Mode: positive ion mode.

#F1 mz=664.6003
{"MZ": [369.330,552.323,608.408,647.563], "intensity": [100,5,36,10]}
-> Tentative composition C45H78NO2+. A better scan would help confirm this. Some main peaks are unassigned, so the spectrum may be mixed. tR 27.9 min.

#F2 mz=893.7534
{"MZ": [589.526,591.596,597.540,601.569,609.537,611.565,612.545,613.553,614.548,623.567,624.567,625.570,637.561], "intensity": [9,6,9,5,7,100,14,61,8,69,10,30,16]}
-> Composition C56H102NaO6+; not identified further. A better scan would help confirm this. tR 27.9 min.

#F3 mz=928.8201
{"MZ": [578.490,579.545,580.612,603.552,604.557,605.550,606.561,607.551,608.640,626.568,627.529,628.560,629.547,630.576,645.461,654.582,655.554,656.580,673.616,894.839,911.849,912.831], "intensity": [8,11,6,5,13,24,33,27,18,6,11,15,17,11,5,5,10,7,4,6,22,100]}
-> Tentative composition C59H108NO6+. The selected precursor is its M+2 isotope peak. tR 27.9 min.

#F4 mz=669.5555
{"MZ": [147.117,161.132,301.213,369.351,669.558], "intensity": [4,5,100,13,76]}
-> A weak lead: CE 18:3, C45H74O2, [M+Na]+. Confidence 0.55. tR 28.0 min.
Peak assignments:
- m/z 147.117 C11H15+
- m/z 161.132 C12H17+
- m/z 301.213 C18H30NaO2+
- m/z 369.351 C27H45+
- m/z 669.558 C45H74NaO2+ (precursor)

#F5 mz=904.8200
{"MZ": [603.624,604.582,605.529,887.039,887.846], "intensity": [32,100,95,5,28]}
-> Tentative composition C57H108NO6+. The selected precursor is its M+2 isotope peak. tR 28.0 min.

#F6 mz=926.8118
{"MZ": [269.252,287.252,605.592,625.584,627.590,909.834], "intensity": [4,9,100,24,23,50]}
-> Tentative composition C59H108NO6+. tR 28.1 min.

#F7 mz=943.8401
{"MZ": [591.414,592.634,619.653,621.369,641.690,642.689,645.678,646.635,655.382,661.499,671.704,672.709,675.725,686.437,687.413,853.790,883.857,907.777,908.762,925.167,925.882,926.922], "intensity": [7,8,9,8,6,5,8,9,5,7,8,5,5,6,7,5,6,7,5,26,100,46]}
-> Tentative composition C59H111N2O6+. This ion alone may not settle the call. Some main peaks are unassigned, so the spectrum may be mixed. tR 28.1 min.

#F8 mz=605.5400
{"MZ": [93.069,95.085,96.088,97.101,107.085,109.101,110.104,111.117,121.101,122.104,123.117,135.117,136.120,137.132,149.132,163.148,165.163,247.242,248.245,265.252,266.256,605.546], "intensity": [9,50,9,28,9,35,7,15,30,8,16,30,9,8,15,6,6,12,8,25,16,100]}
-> Small ions: 165.163 C12H21+, 163.148 C12H19+, 149.132 C11H17+, 137.132 C10H17+, 135.117 C10H15+, 123.117 C9H15+, 121.101 C9H13+, 111.117 C8H15+, 109.101 C8H13+, 107.085 C8H11+, 97.101 C7H13+, 95.085 C7H11+, 93.069 C7H9+. tR 28.1 min.

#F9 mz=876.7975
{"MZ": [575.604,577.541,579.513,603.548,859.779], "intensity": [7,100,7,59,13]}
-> Tentative composition C55H106NO6+. A better scan would help confirm this. Confidence 0.72. tR 28.1 min.

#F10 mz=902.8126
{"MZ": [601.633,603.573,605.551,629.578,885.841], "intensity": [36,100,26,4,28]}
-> Tentative composition C57H108NO6+. tR 28.1 min.

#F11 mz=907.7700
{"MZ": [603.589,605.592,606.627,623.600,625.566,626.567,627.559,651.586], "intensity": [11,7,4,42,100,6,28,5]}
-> Composition C57H104NaO6+; not identified further. A better scan would help confirm this. tR 28.2 min.

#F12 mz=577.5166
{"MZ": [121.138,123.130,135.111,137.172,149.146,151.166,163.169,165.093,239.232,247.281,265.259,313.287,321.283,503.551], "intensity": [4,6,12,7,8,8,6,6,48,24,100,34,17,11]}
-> Tentative composition C37H69O4+. A better scan would help confirm this. tR 28.2 min.

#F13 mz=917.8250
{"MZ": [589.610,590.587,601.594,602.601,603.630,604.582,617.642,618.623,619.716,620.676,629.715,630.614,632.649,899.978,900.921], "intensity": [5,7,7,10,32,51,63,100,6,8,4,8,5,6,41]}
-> Tentative composition C57H109N2O6+. This ion alone may not settle the call. tR 28.2 min.

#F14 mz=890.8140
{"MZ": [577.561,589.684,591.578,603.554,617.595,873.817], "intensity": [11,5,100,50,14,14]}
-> Tentative composition C56H108NO6+. tR 28.2 min.

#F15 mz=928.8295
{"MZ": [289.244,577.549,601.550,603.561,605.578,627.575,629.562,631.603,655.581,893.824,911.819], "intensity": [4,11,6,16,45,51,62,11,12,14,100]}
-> Composition C59H110NO6+; not identified further. tR 28.2 min.

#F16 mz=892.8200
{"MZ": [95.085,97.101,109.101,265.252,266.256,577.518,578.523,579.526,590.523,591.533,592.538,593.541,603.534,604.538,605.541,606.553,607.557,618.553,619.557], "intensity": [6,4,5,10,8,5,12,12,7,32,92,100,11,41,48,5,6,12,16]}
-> Tentative composition C56H108NO6+. The selected precursor is its M+2 isotope peak. tR 28.3 min.

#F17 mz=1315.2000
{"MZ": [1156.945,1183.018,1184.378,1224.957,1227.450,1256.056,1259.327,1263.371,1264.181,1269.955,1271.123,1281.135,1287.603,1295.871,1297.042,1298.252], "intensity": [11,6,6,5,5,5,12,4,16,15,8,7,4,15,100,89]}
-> Composition C90H156NO4+; not identified further. This ion alone may not settle the call. Some main peaks are unassigned, so the spectrum may be mixed. tR 28.4 min.

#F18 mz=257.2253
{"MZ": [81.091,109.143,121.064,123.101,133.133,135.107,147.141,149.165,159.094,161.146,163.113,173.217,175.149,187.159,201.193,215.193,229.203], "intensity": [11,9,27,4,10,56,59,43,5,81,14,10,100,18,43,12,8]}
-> Composition C19H29+; not identified further. A better scan would help confirm this. Some main peaks are unassigned, so the spectrum may be mixed. tR 28.4 min.

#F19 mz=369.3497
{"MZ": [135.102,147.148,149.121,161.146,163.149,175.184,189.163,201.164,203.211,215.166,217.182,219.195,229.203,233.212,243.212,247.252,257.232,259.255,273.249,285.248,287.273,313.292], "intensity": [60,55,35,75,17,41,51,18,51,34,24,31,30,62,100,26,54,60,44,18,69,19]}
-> Tentative composition C27H45+. A better scan would help confirm this. Some main peaks are unassigned, so the spectrum may be mixed. tR 28.5 min.

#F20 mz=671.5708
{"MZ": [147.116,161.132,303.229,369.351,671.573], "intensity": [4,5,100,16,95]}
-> A weak lead: CE 18:2, C45H76O2, [M+Na]+. Confidence 0.58. tR 28.5 min.
Peak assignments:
- m/z 147.116 C11H15+
- m/z 161.132 C12H17+
- m/z 303.229 C18H32NaO2+
- m/z 369.351 C27H45+
- m/z 671.573 C45H76NaO2+ (precursor)

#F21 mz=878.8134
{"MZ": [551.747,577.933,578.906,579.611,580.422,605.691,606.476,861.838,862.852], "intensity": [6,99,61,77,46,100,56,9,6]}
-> Tentative composition C55H108NO6+. A better scan would help confirm this. Some main peaks are unassigned, so the spectrum may be mixed. tR 28.5 min.

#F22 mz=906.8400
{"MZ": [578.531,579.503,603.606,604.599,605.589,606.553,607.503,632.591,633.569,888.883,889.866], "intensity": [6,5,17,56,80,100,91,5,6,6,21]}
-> Tentative composition C57H110NO6+. The selected precursor is its M+2 isotope peak. tR 28.5 min.

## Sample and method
Organism or sample type: Homo sapiens
Acquired on: LTQ Velos ETD
Method: LC-MS/MS lipidomics positive mode
Clinical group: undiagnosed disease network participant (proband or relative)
Material: blood plasma
Dataset: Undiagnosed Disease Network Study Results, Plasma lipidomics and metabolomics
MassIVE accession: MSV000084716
